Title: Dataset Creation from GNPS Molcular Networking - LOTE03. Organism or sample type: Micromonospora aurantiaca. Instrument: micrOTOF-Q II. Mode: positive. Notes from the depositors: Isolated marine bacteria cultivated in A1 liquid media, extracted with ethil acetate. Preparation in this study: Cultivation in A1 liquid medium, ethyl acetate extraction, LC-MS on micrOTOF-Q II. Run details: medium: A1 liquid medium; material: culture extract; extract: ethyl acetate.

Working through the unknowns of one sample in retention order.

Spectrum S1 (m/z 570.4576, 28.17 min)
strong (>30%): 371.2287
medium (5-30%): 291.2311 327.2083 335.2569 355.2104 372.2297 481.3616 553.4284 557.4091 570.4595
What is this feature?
Tentative composition C29H64NO9+.
Possible structures for C29H60O9 [M+NH4]+ (probability): CCCCCCCCCCCC(C)OCCOCCOCCOCCOCCOCCOCCOCCO, p=0.24; CCCCCCCCCCC(CC)OCCOCCOCCOCCOCCOCCOCCOCCO (in silico), p=0.03; none of these, p=0.73
Fragment ions: 291.2311 C19H31O2+; 371.2287 C16H35O9+; 553.4284 C29H61O9+; 570.4595 C29H64NO9+ precursor

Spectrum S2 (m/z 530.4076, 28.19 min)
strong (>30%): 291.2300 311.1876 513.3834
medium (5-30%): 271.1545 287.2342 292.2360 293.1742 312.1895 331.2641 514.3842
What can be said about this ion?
Tentative composition C29H56NO7+.
Fragment ions: 271.1545 C14H23O5+; 287.2342 C20H31O+; 291.2300 C19H31O2+; 513.3834 C29H53O7+

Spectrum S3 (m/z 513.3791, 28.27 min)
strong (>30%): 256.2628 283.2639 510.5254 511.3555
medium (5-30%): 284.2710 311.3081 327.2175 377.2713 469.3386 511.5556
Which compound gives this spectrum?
Tentative composition C29H53O7+. Another ion of the same compound would help confirm this.

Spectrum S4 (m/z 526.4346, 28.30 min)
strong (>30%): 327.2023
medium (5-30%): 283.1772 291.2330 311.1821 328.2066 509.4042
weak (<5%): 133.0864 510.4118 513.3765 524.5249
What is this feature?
C27H60NO8+; most likely C27H56O8 as [M+NH4]+. No structure assigned. A better scan would help confirm this.
Possible structures for C27H56O8 [M+NH4]+ (probability): CCCCCCCCCCCC(C)OCCOCCOCCOCCOCCOCCOCCO (in silico), p=0.07; CCCCCCCC(CCCCC)OCCOCCOCCOCCOCCOCCOCCO, p=0.04; CCCCCCCCC(CCCC)OCCOCCOCCOCCOCCOCCOCCO, p=0.03; CCCCCCC(CCCCCC)OCCOCCOCCOCCOCCOCCOCCO (in silico), p=0.03; none of these, p=0.83
Fragment ions: 283.1772 C12H27O7+; 327.2023 C14H31O8+; 509.4042 C27H57O8+

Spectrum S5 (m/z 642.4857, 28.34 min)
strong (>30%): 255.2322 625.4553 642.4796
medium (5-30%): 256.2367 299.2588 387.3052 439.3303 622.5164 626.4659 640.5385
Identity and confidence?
[M+NH4]+ of C32H64O11; a weak lead is CCCCCCCCCCCCCC(=O)OCCOCCOCCOCCOCCOCCOCCOCCOCCO or something close to it.
Possible structures for C32H64O11 [M+NH4]+ (probability): CCCCCCCCCCCCCC(=O)OCCOCCOCCOCCOCCOCCOCCOCCOCCO, p=0.59; none of these, p=0.41
Fragment ions: 255.2322 C16H31O2+; 299.2588 C18H35O3+; 439.3303 C22H47O8+; 625.4553 C32H65O11+; 642.4796 C32H68NO11+ precursor

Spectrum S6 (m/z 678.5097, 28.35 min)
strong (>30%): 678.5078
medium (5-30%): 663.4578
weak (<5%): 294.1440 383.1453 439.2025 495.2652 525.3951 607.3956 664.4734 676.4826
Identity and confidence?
The ion is C36H73NO8P+. A better scan would help confirm this.

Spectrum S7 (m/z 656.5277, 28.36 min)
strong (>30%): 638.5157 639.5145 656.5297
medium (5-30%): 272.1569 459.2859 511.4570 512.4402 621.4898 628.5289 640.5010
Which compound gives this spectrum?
Mass differences fit H2O to 638.5157, CO to 628.5289, H2O + NH3 to 621.4898. Formula candidates: C36H70N3O7+ (81% of fragment height). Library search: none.

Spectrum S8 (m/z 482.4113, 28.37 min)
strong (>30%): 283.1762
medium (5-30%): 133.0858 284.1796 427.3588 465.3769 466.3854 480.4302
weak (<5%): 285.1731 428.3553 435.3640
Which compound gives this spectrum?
Tentative composition C25H56NO7+. A better scan would help confirm this.
Possible structures for C25H52O7 [M+NH4]+ (probability): CCCCCCCCCCCCCOCCOCCOCCOCCOCCOCCO, p=0.21; CCCCCCCCCCCC(C)OCCOCCOCCOCCOCCOCCO (in silico), p=0.03; none of these, p=0.76
Fragment ions: 283.1762 C12H27O7+; 465.3769 C25H53O7+

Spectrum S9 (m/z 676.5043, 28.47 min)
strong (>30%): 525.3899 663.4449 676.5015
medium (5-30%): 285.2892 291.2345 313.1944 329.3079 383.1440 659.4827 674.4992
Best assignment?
Tentative composition C36H70NO10+. A better scan would help confirm this.

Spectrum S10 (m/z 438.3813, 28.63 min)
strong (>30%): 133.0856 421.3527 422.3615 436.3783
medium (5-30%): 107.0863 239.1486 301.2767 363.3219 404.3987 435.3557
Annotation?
Mass differences fit NH3 to 421.3527. Fragments with one fitting formula: 107.0863 C8H11+. Formula: undetermined. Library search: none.

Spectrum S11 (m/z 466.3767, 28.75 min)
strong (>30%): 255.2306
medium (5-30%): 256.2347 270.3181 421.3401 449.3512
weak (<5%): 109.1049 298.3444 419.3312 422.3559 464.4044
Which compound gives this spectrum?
[M+NH4]+ of C24H48O7; a weak lead is CCCCCCCCCCCCCC(=O)OCCOCCOCCOCCOCCO or something close to it. Likely class: Fatty Acyls.
Possible structures for C24H48O7 [M+NH4]+ (probability): CCCCCCCCCCCCCC(=O)OCCOCCOCCOCCOCCO, p=0.64; none of these, p=0.36
Fragment ions: 255.2306 C16H31O2+; 270.3181 C18H40N+; 449.3512 C24H49O7+

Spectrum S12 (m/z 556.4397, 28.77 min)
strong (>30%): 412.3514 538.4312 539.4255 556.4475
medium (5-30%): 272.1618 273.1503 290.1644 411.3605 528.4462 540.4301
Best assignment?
Mass differences fit H2O to 538.4312, CO to 528.4462. Formula: undetermined. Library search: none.

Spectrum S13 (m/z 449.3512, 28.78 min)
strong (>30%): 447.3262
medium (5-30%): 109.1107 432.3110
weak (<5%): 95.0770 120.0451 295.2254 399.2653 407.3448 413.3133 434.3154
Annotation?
Tentative composition C24H49O7+. Another ion of the same compound would help confirm this. Much of the strong signal is not assigned to this ion.

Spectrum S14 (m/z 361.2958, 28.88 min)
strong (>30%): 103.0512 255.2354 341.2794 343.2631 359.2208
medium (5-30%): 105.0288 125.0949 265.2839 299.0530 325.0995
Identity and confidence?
Tentative composition C20H41O5+. A better scan would help confirm this.

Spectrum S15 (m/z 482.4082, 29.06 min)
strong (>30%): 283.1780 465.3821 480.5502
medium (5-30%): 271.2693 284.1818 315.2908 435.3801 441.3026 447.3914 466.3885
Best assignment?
C25H56NO7+; most likely C25H52O7 as [M+NH4]+. No structure assigned. A better scan would help confirm this.
Possible structures for C25H52O7 [M+NH4]+ (probability): CCCCCCCCCCCCCOCCOCCOCCOCCOCCOCCO, p=0.24; CC(C)CCCCCCCCCCOCCOCCOCCOCCOCCOCCO, p=0.11; none of these, p=0.65
Fragment ions: 283.1780 C12H27O7+; 465.3821 C25H53O7+

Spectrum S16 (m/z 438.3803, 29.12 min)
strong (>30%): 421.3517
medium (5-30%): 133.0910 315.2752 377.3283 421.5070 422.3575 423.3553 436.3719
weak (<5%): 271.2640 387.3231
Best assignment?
C23H52NO6+; most likely C23H48O6 as [M+NH4]+. No structure assigned. Likely class: Organooxygen compounds. A better scan would help confirm this.
Possible structures for C23H48O6 [M+NH4]+ (probability): 2-[2-[2-[2-(2-tridecoxyethoxy)ethoxy]ethoxy]ethoxy]ethanol, CCCCCCCCCCCCCOCCOCCOCCOCCOCCO, p=0.17; CC(C)CCCCCCCCCCOCCOCCOCCOCCOCCO, p=0.06; none of these, p=0.77
Fragment ions: 377.3283 C21H45O5+; 421.3517 C23H49O6+

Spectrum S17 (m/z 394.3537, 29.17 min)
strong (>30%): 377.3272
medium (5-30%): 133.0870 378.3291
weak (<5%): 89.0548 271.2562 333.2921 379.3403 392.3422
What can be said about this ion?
Mass differences fit NH3 to 377.3272. Formula: undetermined. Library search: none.

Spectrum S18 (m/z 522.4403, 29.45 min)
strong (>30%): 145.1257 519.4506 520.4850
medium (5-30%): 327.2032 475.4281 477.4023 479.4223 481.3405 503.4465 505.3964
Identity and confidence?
Tentative composition C28H60NO7+. A better scan would help confirm this. Much of the strong signal is not assigned to this ion.

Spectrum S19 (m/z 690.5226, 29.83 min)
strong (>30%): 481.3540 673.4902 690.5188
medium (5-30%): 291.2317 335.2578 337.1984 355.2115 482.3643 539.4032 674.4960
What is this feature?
Tentative composition C37H72NO10+.
Fragment ions: 291.2317 C19H31O2+; 335.2578 C21H35O3+; 355.2115 C19H31O6+; 482.3643 C24H52NO8+; 673.4902 C37H69O10+; 690.5188 C37H72NO10+ precursor

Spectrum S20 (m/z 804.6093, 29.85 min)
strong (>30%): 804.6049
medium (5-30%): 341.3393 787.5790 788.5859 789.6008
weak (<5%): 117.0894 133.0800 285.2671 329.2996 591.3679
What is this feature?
Tentative composition C40H86NO14+. A better scan would help confirm this.

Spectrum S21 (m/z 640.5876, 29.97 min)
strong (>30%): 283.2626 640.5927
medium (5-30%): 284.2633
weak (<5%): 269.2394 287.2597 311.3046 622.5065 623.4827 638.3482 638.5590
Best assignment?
Tentative composition C39H78NO5+. A better scan would help confirm this.
Fragment ions: 283.2626 C18H35O2+; 640.5927 C39H78NO5+ precursor

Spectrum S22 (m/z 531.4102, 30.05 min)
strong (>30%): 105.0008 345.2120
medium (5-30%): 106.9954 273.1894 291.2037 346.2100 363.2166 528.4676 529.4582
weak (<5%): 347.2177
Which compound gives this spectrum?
[M+H]+ of C30H58O5S; a weak lead is CCCCCCCCCCCCOC(=O)CCSCCC(=O)OCCCCCCC(O)CCCCC or something close to it. Likely class: Carboxylic acids and derivatives.
Possible structures for C30H58O5S [M+H]+ (probability): Didodecyl 3,3'-sulphinylbispropionate, CCCCCCCCCCCCOC(=O)CC[S+]([O-])CCC(=O)OCCCCCCCCCCCC, p=0.20; CCCCCCCCCCCCOC(=O)CCSCCC(=O)OCCCCCCC(O)CCCCC, p=0.13; none of these, p=0.67
Fragment ions: 105.0008 C3H5O2S+; 273.1894 C15H29O2S+; 345.2120 C18H33O4S+; 363.2166 C18H35O5S+

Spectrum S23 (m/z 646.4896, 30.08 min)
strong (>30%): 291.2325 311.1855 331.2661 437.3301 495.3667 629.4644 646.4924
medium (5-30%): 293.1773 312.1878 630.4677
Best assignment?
Tentative composition C35H68NO9+.
Fragment ions: 291.2325 C19H31O2+; 293.1773 C17H25O4+; 311.1855 C17H27O5+; 331.2661 C22H35O2+; 629.4644 C35H65O9+; 646.4924 C35H68NO9+ precursor

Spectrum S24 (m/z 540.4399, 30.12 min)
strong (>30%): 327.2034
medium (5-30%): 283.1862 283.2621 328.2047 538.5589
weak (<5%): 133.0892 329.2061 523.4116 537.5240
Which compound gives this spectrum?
Formula candidates: C30H58N3O5+ (74% of fragment height). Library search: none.

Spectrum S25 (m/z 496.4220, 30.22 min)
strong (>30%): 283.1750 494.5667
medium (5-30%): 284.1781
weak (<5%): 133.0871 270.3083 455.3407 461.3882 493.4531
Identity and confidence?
C26H58NO7+; most likely C26H54O7 as [M+NH4]+. No structure assigned.
Possible structures for C26H54O7 [M+NH4]+ (probability): 3,6,9,12,15,18-Hexaoxadotriacontan-1-ol, CCCCCCCCCCCCCCOCCOCCOCCOCCOCCOCCO, p=0.48; none of these, p=0.52
Fragment ions: 283.1750 C12H27O7+

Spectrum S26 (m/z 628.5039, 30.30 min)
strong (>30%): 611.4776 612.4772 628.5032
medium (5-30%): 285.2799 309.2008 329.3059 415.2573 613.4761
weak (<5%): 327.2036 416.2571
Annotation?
[M+NH4]+ of C32H66O10; a weak lead is CCCCCCCCCCCCCCOCCOCCOCCOCCOCCOCCOCCOCCOCCO or something close to it. Likely class: Organooxygen compounds.
Possible structures for C32H66O10 [M+NH4]+ (probability): CCCCCCCCCCCCCCOCCOCCOCCOCCOCCOCCOCCOCCOCCO, p=0.51; none of these, p=0.49
Fragment ions: 285.2799 C18H37O2+; 327.2036 C14H31O8+; 329.3059 C20H41O3+; 415.2573 C18H39O10+; 611.4776 C32H67O10+; 628.5032 C32H70NO10+ precursor

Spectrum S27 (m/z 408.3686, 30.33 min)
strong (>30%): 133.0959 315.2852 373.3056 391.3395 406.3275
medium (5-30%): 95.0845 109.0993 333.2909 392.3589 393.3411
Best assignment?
Mass differences fit NH3 to 391.3395. Fragments with one fitting formula: 133.0959 C5H13N2O2+. Formula: undetermined. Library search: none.

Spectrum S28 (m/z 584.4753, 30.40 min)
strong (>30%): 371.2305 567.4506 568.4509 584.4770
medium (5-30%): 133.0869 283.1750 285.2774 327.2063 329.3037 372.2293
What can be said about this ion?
[M+NH4]+ of C30H62O9; a weak lead is CCCCCCCCCCCCCCOCCOCCOCCOCCOCCOCCOCCOCCO or something close to it. Likely class: Organooxygen compounds.
Possible structures for C30H62O9 [M+NH4]+ (probability): CCCCCCCCCCCCCCOCCOCCOCCOCCOCCOCCOCCOCCO, p=0.55; none of these, p=0.45
Fragment ions: 133.0869 C6H13O3+; 283.1750 C12H27O7+; 285.2774 C18H37O2+; 371.2305 C16H35O9+; 567.4506 C30H63O9+; 584.4770 C30H66NO9+ precursor

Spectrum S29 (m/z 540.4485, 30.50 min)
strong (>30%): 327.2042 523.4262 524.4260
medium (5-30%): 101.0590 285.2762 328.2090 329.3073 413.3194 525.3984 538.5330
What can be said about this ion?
[M+NH4]+ of C28H58O8; a weak lead is CCCCCCCCCCCCCCOCCOCCOCCOCCOCCOCCOCCO or something close to it.
Possible structures for C28H58O8 [M+NH4]+ (probability): CCCCCCCCCCCCCCOCCOCCOCCOCCOCCOCCOCCO, p=0.62; none of these, p=0.38
Fragment ions: 101.0590 C5H9O2+; 285.2762 C18H37O2+; 327.2042 C14H31O8+; 523.4262 C28H59O8+

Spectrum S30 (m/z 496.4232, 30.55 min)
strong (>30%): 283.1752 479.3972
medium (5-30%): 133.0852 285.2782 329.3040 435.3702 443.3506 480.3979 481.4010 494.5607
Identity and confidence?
C26H58NO7+; most likely C26H54O7 as [M+NH4]+. No structure assigned. Likely class: Organooxygen compounds.
Possible structures for C26H54O7 [M+NH4]+ (probability): 3,6,9,12,15,18-Hexaoxadotriacontan-1-ol, CCCCCCCCCCCCCCOCCOCCOCCOCCOCCOCCO, p=0.48; none of these, p=0.52
Fragment ions: 283.1752 C12H27O7+; 435.3702 C24H51O6+; 479.3972 C26H55O7+
